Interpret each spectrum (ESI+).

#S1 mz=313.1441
s [> 50 %]:
91.0553 [C7H7+]; 149.0236 [C8H5O3+]
m [15–50 %]:
205.0860 [C12H13O3+]; 313.1450 [C19H21O4+ (precursor)]
Result: [M+H]+ of C19H20O4; probably Benzyl butyl phthalate, CCCCOC(=O)c1ccccc1C(=O)OCc1ccccc1 or a near isomer. Class: Benzene and substituted derivatives. RT = 1.1 min.
Chance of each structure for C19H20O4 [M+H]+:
  45% Benzyl butyl phthalate, CCCCOC(=O)c1ccccc1C(=O)OCc1ccccc1
  55% not listed

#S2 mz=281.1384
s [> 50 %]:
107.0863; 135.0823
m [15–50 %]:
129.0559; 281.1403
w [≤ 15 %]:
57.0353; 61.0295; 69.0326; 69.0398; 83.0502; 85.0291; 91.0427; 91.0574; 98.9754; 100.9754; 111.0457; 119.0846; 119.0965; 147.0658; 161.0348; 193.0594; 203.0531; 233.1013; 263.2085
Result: Ion formula probably C15H21O5+. A better scan would help confirm this. RT = 0.7 min

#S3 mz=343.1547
s [> 50 %]:
163.0752 [C10H11O2+]
m [15–50 %]:
105.0336 [C7H5O+]
w [≤ 15 %]:
240.2288; 287.0683; 343.1598
Result: Tentatively Di(propylene glycol) dibenzoate, CC(COCC(C)OC(=O)c1ccccc1)OC(=O)c1ccccc1 (C20H22O5, [M+H]+). Class: Benzene and substituted derivatives. RT = 1.0 min.
Chance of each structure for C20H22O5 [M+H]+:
  68% Di(propylene glycol) dibenzoate, CC(COCC(C)OC(=O)c1ccccc1)OC(=O)c1ccccc1
  9% 2-(2-benzoyloxypropoxy)propyl benzoate, CC(COC(=O)c1ccccc1)OCC(C)OC(=O)c1ccccc1
  8% 3-(3-benzoyloxypropoxy)propyl benzoate, O=C(OCCCOCCCOC(=O)c1ccccc1)c1ccccc1
  8% 2-(1-benzoyloxypropan-2-yloxy)propyl benzoate, CC(COC(=O)c1ccccc1)OC(C)COC(=O)c1ccccc1
  7% not listed

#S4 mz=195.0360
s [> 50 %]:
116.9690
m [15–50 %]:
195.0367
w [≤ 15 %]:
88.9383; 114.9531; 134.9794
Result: Reads as inorganic or metal-containing ion. RT = 1.1 min

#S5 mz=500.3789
s [> 50 %]:
483.3517 [C24H51O9+]; 500.3766 [C24H54NO9+ (precursor)]
w [≤ 15 %]:
59.0507; 117.0906 [C6H13O2+]; 175.1317 [C9H19O3+]; 233.1731 [C12H25O4+]; 291.2107
Result: Tentatively PPG (8), CC(O)COC(C)COC(C)COC(C)COC(C)COC(C)COC(C)COC(C)CO or a related isomer (C24H50O9, [M+NH4]+). Class: Organooxygen compounds. RT = 0.6 min.
Chance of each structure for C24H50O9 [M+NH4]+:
  20% PPG (8), CC(O)COC(C)COC(C)COC(C)COC(C)COC(C)COC(C)COC(C)CO
  7% CC(O)COC(C)COC(C)COC(C)COCC(C)OCC(C)OCC(C)OCC(C)O
  6% OCCCOCCCOCCCOCCCOCCCOCCCOCCCOCCCO
  67% not listed

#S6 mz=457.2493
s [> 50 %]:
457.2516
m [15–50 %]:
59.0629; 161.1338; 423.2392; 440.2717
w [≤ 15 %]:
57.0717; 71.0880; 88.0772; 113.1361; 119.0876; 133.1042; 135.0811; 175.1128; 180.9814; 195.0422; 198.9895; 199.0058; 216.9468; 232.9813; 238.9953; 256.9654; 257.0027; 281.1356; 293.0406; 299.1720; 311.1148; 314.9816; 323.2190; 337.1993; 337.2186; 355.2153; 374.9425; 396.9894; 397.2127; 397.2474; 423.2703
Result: By mass alone: 161.1338 C12H17+, 135.0811 C9H11O+. No formula scored well. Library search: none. RT = 1.0 min

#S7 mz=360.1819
s [> 50 %]:
163.0753 [C10H11O2+]
m [15–50 %]:
105.0341 [C7H5O+]; 343.1534 [C20H23O5+]
Result: Tentatively Di(propylene glycol) dibenzoate, CC(COCC(C)OC(=O)c1ccccc1)OC(=O)c1ccccc1 or a related isomer (C20H22O5, [M+NH4]+). RT = 1.0 min.
Chance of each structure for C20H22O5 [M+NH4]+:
  40% Di(propylene glycol) dibenzoate, CC(COCC(C)OC(=O)c1ccccc1)OC(=O)c1ccccc1
  8% 3-(3-benzoyloxypropoxy)propyl benzoate, O=C(OCCCOCCCOC(=O)c1ccccc1)c1ccccc1
  4% 2-(2-benzoyloxypropoxy)propyl benzoate, CC(COC(=O)c1ccccc1)OCC(C)OC(=O)c1ccccc1
  3% 2-(1-benzoyloxypropan-2-yloxy)propyl benzoate, CC(COC(=O)c1ccccc1)OC(C)COC(=O)c1ccccc1
  45% not listed

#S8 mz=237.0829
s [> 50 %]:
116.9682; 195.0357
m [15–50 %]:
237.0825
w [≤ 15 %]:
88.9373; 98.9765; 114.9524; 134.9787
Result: Likely calcium adduct ion: CaC8H21O3S+. RT = 1.1 min

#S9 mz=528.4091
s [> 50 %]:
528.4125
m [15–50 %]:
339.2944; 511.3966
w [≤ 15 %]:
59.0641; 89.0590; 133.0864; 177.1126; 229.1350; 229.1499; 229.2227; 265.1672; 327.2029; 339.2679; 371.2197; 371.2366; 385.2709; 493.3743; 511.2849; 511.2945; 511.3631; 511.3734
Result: Ion formula probably C26H58NO9+. A better scan would help confirm this. RT = 1.1 min

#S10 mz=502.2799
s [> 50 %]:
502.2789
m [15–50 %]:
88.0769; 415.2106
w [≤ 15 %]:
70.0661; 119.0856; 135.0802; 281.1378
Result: Formula candidates: C28H40NO7+ (100% of fragment height). Assuming C28H40NO7+: main product ions: 415.2106 C24H31O6+, 281.1378 C15H21O5+, 135.0802 C9H11O+, 119.0856 C9H11+, 88.0769 C4H10NO+, 70.0661 C4H8N+. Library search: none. RT = 0.6 min

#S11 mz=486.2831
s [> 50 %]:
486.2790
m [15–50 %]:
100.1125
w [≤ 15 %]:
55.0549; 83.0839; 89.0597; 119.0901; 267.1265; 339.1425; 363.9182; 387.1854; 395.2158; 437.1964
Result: By mass alone: 100.1125 C6H14N+. Formula candidates: C21H45NO9P+ (64% of fragment height). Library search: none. RT = 0.6 min

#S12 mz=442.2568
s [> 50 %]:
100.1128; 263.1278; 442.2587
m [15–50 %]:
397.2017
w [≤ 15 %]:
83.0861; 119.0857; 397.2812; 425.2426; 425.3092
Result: Mass differences fit C2H7N to 397.2017. By mass alone: 119.0857 C9H11+, 100.1128 C6H14N+, 83.0861 C6H11+. Formula candidates: C26H36NO5+ (62% of fragment height); C19H41NO8P+ (64% of fragment height). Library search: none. RT = 1.0 min

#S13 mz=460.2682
s [> 50 %]:
415.2108 [C24H31O6+]; 460.2700 [C26H38NO6+ (precursor)]
m [15–50 %]:
119.0858 [C9H11+]; 135.0804 [C9H11O+]
w [≤ 15 %]:
281.1373 [C15H21O5+]
Result: Ion formula probably C26H38NO6+. RT = 0.6 min

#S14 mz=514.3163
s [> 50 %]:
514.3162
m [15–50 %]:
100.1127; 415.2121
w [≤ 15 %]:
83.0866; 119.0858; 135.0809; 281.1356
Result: Formula candidates: C30H44NO6+ (79% of fragment height); C27H48NO6S+ (86% of fragment height). Assuming C30H44NO6+: fragments: 415.2121 C24H31O6+, 135.0809 C9H11O+, 119.0858 C9H11+, 100.1127 C6H14N+, 83.0866 C6H11+. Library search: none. RT = 0.9 min

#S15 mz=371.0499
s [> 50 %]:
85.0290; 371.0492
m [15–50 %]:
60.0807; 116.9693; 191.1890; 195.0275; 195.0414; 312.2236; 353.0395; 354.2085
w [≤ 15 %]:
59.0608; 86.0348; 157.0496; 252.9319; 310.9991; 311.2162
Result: Mass differences fit H2O to 353.0395. By mass alone: 85.0290 C4H5O2+, 60.0807 C3H10N+, 59.0608 C2H7N2+. No formula scored well. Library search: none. RT = 0.8 min

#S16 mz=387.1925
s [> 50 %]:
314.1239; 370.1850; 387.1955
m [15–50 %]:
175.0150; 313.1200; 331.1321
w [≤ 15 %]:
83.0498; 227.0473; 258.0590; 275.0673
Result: Mass differences fit C4H8 to 331.1321. By mass alone: 83.0498 C5H7O+. No formula scored well. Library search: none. RT = 0.9 min

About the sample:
Species: Mus musculus
Method: QTOF positive mode
Genotype: wild type
Time: 36 weeks of age
Material: sciatic nerve
Strain: BL6 (C57BL/6J)
Treatment: high-fat diet (54% kcal lard)
Study: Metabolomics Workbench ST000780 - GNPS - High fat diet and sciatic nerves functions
Tags: Metabolomics Workbench, ST000780, MS analysis
